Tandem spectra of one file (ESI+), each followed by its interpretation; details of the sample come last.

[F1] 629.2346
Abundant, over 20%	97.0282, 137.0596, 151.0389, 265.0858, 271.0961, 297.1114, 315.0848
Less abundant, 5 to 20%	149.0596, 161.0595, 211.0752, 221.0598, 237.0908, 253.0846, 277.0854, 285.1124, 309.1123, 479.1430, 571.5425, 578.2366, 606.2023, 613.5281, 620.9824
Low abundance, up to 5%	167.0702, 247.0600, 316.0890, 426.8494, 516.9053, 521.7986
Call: Low-mass fragments fit 97.0282 C5H5O2+. Candidate ion formulas, none certain: C34H38NaO10+ 0.08. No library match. Observed at 550 s.

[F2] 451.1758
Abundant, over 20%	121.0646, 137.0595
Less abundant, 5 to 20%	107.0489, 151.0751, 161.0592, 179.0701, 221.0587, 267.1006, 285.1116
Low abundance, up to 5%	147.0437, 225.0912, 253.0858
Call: C26H27O7+; most likely C26H26O7 as [M+H]+. No structure assigned. Estimated probability 0.83. Observed at 548 s.
Ranked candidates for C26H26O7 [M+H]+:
- COc1cc(C2Oc3cc(OCCO)c4c(c3CC2O)CCc2cc(O)ccc2-4)ccc1O: 0.30
- not listed: 0.70

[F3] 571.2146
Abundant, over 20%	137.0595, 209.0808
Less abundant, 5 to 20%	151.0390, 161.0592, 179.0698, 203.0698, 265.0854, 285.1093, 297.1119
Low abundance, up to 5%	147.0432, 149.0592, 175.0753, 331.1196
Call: Ion formula probably C30H35O11+. This scan alone may not settle the call. Estimated probability 0.86. Observed at 554 s.

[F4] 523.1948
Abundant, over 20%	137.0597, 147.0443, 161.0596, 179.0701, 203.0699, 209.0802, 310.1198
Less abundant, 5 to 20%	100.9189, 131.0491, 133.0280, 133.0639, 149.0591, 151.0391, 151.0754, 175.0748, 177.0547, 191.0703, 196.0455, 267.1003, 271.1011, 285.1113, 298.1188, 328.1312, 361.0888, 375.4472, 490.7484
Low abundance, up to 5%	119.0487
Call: Ion formula probably C29H31O9+. This scan alone may not settle the call. Estimated probability 0.89. Observed at 549 s.

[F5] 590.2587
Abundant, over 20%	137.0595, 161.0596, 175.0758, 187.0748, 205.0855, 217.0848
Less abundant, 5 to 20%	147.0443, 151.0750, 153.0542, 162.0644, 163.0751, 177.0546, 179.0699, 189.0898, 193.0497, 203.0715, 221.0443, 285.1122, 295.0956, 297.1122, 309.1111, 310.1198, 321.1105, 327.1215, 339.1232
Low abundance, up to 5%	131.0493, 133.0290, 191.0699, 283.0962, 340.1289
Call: Ion formula probably C30H40NO11+. Estimated probability 0.62. Observed at 547 s.

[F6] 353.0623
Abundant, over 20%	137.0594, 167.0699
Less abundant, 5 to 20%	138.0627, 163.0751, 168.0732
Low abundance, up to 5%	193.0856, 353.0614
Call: C17H14NaO7+; most likely C17H14O7 as [M+Na]+. No structure assigned. Another ion of the same compound would help confirm this. Estimated probability 0.80. Observed at 551 s.

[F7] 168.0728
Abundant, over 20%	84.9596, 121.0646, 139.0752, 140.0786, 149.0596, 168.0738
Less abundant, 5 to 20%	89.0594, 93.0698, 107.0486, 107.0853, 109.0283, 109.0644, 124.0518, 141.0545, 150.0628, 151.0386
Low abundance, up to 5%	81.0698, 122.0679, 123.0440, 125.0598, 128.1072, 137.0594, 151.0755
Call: Low-mass fragments fit 107.0853 C8H11+, 93.0698 C7H9+, 89.0594 C4H9O2+. No formula scored well. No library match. Observed at 554 s.

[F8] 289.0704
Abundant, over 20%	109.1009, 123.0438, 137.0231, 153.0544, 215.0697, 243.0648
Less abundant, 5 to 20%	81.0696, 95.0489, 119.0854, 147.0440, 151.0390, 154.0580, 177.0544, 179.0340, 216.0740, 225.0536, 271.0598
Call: Neutral losses: H2O to 271.0598, CH2O2 to 243.0648, CH2O2 + H2O to 225.0536, C2H2O3 to 215.0697. Tentatively Fustin, O=C1c2ccc(O)cc2OC(c2ccc(O)c(O)c2)C1O or a related isomer (C15H12O6, [M+H]+). Estimated probability 0.62. Observed at 540 s.
Ranked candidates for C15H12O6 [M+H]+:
- Fustin, O=C1c2ccc(O)cc2OC(c2ccc(O)c(O)c2)C1O: 0.44
- O=C1c2ccc(O)cc2OC(c2cccc(O)c2O)C1O: 0.04
- O=C1c2cc(O)ccc2OC(c2cccc(O)c2O)C1O: 0.04
- O=C1c2ccc(O)cc2OC1(O)Cc1ccc(O)c(O)c1: 0.04
- not listed: 0.44

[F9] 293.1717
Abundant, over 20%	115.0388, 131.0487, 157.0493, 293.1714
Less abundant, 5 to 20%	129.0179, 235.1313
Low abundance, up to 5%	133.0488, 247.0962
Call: Low-mass fragments fit 115.0388 C5H7O3+. Candidate ion formulas, none certain: C15H26NaO4+ 0.15. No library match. Observed at 547 s.

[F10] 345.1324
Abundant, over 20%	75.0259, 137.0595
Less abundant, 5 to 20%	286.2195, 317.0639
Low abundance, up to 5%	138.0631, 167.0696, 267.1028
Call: C19H21O6+; most likely C19H20O6 as [M+H]+. No structure assigned. Estimated probability 0.78. Observed at 547 s.

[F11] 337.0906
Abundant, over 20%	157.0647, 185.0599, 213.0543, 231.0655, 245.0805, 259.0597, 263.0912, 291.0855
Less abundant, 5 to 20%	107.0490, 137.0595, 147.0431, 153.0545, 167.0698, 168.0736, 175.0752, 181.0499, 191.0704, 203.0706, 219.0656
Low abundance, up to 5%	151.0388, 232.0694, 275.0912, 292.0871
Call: Neutral losses: CH2O2 to 291.0855, C2H2O3 to 263.0912. Ion formula probably C16H17O8+. Estimated probability 0.81. Observed at 543 s.

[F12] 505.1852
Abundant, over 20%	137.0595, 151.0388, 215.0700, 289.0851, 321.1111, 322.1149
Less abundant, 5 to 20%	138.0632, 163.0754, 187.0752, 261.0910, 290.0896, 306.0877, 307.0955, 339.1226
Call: C29H29O8+; most likely C29H28O8 as [M+H]+. No structure assigned. Estimated probability 0.84. Observed at 553 s.

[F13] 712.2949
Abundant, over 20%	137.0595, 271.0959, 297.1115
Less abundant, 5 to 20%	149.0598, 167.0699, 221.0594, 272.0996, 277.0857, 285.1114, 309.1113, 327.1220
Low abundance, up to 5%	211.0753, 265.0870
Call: C37H46NO13+; most likely C37H42O13 as [M+NH4]+. No structure assigned. Estimated probability 0.81. Observed at 549 s.

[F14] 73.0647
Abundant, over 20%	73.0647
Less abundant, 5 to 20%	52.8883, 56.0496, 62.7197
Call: Composition C4H9O+; not identified further. This scan alone may not settle the call. Observed at 545 s.

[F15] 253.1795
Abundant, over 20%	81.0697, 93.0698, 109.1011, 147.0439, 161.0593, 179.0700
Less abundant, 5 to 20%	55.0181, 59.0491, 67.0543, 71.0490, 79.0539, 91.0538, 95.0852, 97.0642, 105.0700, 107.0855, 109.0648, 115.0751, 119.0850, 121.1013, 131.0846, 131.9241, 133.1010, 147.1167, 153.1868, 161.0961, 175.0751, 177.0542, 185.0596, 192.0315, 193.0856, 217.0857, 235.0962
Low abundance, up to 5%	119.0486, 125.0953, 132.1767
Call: Composition C15H25O3+; not identified further. Much of the strong signal is not assigned to this ion. Observed at 540 s.

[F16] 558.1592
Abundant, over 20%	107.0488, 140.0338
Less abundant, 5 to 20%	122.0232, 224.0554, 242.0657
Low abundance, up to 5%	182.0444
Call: Low-mass fragments fit 140.0338 C6H6NO3+. Candidate ion formulas, none certain: C27H28NO12+ 0.66. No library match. Observed at 542 s.

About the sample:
Organisms in the study include: Aspergillaceae sp., Meruliaceae sp.
Instrument: Q Exactive Plus
Run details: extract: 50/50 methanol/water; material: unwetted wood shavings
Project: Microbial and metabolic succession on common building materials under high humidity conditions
Tags: metabolomics, built environment, wood
Accession: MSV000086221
